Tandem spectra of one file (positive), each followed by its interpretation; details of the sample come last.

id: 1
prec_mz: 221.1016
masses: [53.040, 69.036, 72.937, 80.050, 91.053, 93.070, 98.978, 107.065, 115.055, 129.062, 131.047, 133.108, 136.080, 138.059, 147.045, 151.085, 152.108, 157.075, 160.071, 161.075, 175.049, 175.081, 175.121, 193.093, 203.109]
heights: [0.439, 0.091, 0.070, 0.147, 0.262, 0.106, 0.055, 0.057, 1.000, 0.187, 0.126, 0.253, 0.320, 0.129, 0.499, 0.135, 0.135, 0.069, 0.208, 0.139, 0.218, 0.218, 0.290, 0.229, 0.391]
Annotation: Low-mass fragments fit 152.108 C9H14NO+, 115.055 C9H7+, 93.070 C7H9+, 80.050 C5H6N+. Retention time: 237 s.

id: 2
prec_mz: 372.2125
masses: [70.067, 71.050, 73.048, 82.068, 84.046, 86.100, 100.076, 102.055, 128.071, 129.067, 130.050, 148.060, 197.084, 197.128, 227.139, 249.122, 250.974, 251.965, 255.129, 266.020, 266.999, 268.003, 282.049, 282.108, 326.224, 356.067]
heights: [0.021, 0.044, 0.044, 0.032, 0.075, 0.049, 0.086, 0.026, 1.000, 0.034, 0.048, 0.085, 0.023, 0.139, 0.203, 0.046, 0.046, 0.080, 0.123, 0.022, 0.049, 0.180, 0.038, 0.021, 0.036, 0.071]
ann: [null, "C4H7O+", null, null, "C4H6NO+", null, "C5H10NO+", null, "C6H10NO2+", null, "C5H8NO3+", "C5H10NO4+", null, "C10H17N2O2+", "C11H19N2O3+", null, null, null, null, null, null, null, null, null, null, null]
Annotation: Likely formula C17H29N3O6 ([M+H]+, ion C17H30N3O6+). Confidence 0.72. Retention time: 236 s.

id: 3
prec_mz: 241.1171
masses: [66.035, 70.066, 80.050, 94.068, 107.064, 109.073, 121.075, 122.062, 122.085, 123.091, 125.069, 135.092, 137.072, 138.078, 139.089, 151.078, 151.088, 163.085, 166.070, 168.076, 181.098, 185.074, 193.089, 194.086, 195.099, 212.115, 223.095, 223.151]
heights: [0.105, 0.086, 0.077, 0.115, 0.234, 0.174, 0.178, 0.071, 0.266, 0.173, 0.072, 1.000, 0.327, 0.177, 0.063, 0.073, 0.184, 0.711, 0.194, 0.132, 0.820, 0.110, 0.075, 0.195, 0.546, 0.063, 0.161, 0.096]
ann: ["C4H4N+", "C4H8N+", "C5H6N+", null, null, null, null, null, "C7H10N2+•", "C7H11N2+", null, "C8H11N2+", "C7H9N2O+", null, null, null, "C8H11N2O+", null, null, null, "C9H13N2O2+", null, null, null, null, null, null, null]
Annotation: Ion formula probably C11H17N2O4+. Confidence 0.54. Retention time: 234 s.

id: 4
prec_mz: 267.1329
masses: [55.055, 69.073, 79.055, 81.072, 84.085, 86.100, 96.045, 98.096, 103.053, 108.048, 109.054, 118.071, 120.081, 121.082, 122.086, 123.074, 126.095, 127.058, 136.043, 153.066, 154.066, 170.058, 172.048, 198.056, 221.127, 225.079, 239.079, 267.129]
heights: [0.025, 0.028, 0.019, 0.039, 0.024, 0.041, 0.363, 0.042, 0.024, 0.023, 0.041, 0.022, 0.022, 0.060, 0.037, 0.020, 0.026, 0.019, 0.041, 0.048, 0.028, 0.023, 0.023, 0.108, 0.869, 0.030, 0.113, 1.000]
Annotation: Neutral losses: CH2O2 to 221.127. Low-mass fragments fit 96.045 C5H6NO+. Retention time: 236 s.

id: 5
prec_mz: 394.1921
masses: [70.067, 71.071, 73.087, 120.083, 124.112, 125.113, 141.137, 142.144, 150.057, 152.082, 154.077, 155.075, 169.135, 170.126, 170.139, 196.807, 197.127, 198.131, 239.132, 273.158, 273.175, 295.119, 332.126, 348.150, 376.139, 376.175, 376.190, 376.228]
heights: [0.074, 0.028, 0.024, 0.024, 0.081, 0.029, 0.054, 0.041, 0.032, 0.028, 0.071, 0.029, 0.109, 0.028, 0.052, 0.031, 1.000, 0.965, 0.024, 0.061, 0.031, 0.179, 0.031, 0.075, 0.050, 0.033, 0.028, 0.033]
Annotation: Low-mass fragments fit 169.135 C9H17N2O+, 124.112 C8H14N+. Retention time: 235 s.

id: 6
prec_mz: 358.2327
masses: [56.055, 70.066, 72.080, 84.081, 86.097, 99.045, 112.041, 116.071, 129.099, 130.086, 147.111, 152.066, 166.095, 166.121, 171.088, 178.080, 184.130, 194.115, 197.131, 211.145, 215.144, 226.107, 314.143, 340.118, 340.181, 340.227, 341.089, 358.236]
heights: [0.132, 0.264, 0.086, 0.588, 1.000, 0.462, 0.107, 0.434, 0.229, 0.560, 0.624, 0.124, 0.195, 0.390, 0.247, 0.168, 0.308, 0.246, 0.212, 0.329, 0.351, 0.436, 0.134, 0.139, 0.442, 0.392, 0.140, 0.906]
ann: [null, "C4H8N+", "C4H10N+", "C5H10N+", "C5H12N+", "C5H7O2+", null, "C5H10NO2+", null, "C6H12NO2+", null, "C3H10N3O4+", null, null, null, null, null, "C6H16N3O4+", null, "C11H19N2O2+", "C15H19O+", "C11H16NO4+", null, null, null, null, null, "C17H32N3O5+ (precursor)"]
Annotation: Ion formula probably C17H32N3O5+. Confidence 0.81. Retention time: 234 s.

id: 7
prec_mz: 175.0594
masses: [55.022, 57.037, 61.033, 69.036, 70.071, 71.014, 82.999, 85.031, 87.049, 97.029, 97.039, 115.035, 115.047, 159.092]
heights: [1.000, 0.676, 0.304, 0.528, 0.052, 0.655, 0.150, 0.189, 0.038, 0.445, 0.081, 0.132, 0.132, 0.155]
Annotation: Ion formula probably C7H11O5+. This spectrum alone may not be enough to confirm it. Much of the strong signal is not assigned to this ion. Retention time: 236 s.

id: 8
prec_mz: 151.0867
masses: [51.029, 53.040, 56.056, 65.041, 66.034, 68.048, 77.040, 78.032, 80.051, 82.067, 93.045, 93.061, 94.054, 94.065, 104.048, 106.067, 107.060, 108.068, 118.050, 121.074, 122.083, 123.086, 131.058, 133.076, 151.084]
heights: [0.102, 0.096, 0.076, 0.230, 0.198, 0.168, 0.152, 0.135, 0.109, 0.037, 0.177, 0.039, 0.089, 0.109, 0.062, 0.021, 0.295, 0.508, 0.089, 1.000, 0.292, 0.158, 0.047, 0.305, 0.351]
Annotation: The ion is C8H11N2O+. Retention time: 238 s.

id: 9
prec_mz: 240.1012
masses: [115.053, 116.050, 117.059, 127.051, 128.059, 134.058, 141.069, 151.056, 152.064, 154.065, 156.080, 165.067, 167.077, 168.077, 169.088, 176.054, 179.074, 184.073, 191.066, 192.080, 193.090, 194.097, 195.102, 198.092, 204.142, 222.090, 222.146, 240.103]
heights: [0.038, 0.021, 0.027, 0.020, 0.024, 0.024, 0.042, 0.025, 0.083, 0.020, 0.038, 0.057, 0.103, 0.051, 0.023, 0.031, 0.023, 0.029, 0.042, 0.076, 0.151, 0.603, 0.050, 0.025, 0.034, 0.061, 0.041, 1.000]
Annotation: Formula candidates: C15H14NO2+ 0.94. If right, neutral C15H13NO2, [M+H]+. Assuming C15H14NO2+: fragments: 198.092 C13H12NO+, 194.097 C14H12N+, 192.080 C14H10N+, 156.080 C11H10N+, 151.056 C12H7+, 141.069 C11H9+. Neutral losses: CH2O2 to 194.097. Retention time: 235 s.

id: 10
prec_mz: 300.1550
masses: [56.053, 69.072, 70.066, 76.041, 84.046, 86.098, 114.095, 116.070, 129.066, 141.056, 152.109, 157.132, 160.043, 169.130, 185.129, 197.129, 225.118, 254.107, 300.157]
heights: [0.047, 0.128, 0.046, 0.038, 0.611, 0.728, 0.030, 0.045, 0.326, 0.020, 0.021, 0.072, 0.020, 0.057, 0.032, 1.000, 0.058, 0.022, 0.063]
ann: [null, null, "C4H8N+", null, "C4H6NO+", "C5H12N+", null, null, "C5H9N2O2+", null, null, null, null, null, null, "C10H17N2O2+", null, null, "C13H22N3O5+ (precursor)"]
Annotation: Likely formula C13H21N3O5 ([M+H]+, ion C13H22N3O5+). Confidence 0.78. Retention time: 235 s.

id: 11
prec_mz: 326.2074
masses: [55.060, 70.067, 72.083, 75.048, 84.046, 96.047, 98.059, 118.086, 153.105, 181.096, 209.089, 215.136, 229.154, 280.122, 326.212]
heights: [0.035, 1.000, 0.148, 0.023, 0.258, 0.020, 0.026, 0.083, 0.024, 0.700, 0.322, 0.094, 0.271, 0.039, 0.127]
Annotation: Ion formula probably C16H28N3O4+. A better scan would help confirm this. Much of the strong signal is not assigned to this ion. Retention time: 238 s.

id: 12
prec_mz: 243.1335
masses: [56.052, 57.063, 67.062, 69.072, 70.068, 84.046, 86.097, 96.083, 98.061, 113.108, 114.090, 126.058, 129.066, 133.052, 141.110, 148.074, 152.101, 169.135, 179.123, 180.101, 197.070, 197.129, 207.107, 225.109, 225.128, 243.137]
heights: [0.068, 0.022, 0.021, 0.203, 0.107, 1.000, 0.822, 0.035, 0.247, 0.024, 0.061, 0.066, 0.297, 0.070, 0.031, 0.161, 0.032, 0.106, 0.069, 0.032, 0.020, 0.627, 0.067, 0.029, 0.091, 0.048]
ann: [null, null, null, null, null, "C4H6NO+", "C5H12N+", null, "C5H8NO+", null, "C6H12NO+", null, "C5H9N2O2+", null, null, null, null, null, null, null, null, "C10H17N2O2+", null, null, null, "C11H19N2O4+ (precursor)"]
Annotation: The ion is C11H19N2O4+. A better scan would help confirm this. Confidence 0.98. Retention time: 236 s.

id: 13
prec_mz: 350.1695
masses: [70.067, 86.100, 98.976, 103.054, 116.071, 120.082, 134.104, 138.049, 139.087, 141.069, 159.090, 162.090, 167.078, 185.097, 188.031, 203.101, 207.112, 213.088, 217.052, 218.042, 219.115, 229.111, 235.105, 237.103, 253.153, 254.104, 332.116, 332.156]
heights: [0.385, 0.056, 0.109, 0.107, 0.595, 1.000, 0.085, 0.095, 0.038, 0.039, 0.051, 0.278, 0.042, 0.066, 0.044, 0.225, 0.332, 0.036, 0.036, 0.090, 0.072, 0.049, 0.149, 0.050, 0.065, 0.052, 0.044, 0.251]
ann: [null, null, null, "C8H7+", "C5H10NO2+", "C8H10N+", null, null, null, null, null, null, null, "C13H13O+", "C5H6N3O5+", null, "C11H15N2O2+", null, null, null, null, null, null, "C15H13N2O+", null, "C12H16NO5+", null, null]
Annotation: Likely formula C17H23N3O5 ([M+H]+, ion C17H24N3O5+). Confidence 0.80. Retention time: 237 s.
Ranked candidates for C17H23N3O5 [M+H]+: Ser-Phe-Pro, NC(CO)C(=O)NC(Cc1ccccc1)C(=O)N1CCCC1C(=O)O (0.29) | Phe-Ser-Pro, NC(Cc1ccccc1)C(=O)NC(CO)C(=O)N1CCCC1C(=O)O (0.26) | none of these (0.45)

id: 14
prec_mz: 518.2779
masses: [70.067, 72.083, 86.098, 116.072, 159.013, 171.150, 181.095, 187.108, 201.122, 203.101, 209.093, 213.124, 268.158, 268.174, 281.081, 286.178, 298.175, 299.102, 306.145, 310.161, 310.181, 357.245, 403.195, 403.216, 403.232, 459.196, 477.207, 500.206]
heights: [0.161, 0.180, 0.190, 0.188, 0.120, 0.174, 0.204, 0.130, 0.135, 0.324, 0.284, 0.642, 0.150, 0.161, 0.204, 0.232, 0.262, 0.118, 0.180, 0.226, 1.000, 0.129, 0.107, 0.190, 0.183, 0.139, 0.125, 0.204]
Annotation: Low-mass fragments fit 171.150 C9H19N2O+. Retention time: 235 s.

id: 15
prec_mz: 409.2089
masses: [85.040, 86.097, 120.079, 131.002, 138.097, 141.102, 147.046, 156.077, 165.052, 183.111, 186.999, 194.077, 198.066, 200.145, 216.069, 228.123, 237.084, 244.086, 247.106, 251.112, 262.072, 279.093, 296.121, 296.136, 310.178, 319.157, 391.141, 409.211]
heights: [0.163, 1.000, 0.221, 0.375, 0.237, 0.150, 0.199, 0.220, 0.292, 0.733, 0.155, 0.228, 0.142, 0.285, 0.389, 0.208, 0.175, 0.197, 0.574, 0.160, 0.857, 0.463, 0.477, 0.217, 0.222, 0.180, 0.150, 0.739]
ann: ["C3H5N2O+", "C5H12N+", null, null, null, "C7H13N2O+", null, "C6H10N3O2+", "C4H9N2O5+", null, "C5H3N2O6+", "C5H12N3O5+", "C11H8N3O+", null, "C15H8N2+•", "C11H18NO4+", "C6H13N4O6+", "C13H12N2O3+•", null, null, "C13H12NO5+", null, null, "C14H20N2O5+•", "C15H24N3O4+", null, null, "C19H29N4O6+ (precursor)"]
Annotation: Ion formula probably C19H29N4O6+. Confidence 0.57. Retention time: 237 s.
Ranked candidates for C19H28N4O6 [M+H]+: Leu-Asn-Tyr, CC(C)CC(N)C(=O)NC(CC(N)=O)C(=O)NC(Cc1ccc(O)cc1)C(=O)O (0.19) | Ile-Asn-Tyr, CCC(C)C(N)C(=O)NC(CC(N)=O)C(=O)NC(Cc1ccc(O)cc1)C(=O)O (0.12) | Asn-Leu-Tyr, CC(C)CC(NC(=O)C(N)CC(N)=O)C(=O)NC(Cc1ccc(O)cc1)C(=O)O (0.04) | none of these (0.65)

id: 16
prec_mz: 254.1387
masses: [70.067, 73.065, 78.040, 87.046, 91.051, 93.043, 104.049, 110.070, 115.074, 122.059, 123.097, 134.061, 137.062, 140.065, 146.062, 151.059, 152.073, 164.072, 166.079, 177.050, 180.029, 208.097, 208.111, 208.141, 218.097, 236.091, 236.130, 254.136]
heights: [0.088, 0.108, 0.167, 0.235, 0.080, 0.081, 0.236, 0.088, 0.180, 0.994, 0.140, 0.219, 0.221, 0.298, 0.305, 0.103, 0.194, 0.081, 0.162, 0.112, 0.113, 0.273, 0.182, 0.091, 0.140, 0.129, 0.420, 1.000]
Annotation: Neutral losses: H2O to 236.130, C2H6O to 208.097. Retention time: 234 s.

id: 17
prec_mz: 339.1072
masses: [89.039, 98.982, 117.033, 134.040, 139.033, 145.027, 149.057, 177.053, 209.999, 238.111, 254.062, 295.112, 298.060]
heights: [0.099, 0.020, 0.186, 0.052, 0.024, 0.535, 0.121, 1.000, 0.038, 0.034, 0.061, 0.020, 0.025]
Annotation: The ion is C16H19O8+. A better scan would help confirm this. Much of the strong signal is not assigned to this ion. Retention time: 235 s.

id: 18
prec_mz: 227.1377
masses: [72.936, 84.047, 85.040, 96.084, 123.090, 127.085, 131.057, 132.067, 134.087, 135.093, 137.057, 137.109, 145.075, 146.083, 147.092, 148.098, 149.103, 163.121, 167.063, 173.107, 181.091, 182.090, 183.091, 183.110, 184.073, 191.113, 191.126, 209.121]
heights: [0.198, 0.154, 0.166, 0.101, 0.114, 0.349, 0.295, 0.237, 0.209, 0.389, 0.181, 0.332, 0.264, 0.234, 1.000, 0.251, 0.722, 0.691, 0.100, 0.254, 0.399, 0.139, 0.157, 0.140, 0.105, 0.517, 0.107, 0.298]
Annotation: Neutral losses: 3 H2O to 173.107. Low-mass fragments fit 85.040 C3H5N2O+. Retention time: 236 s.

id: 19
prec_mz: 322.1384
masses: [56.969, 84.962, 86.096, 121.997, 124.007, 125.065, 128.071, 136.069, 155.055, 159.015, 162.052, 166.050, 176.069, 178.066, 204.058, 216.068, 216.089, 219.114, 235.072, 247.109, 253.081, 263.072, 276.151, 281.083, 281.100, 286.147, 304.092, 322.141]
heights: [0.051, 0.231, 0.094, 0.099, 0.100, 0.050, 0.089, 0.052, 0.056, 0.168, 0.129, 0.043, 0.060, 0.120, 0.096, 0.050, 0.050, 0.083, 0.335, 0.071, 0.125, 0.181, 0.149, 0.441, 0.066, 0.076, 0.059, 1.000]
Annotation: Neutral losses: C2H5NO2 to 247.109. Low-mass fragments fit 86.096 C5H12N+. Retention time: 235 s.

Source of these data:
Source given for the study: vinegar
Instrument: Agilent 5977B,  TripleTOF5600
Material: commercial vinegar
Data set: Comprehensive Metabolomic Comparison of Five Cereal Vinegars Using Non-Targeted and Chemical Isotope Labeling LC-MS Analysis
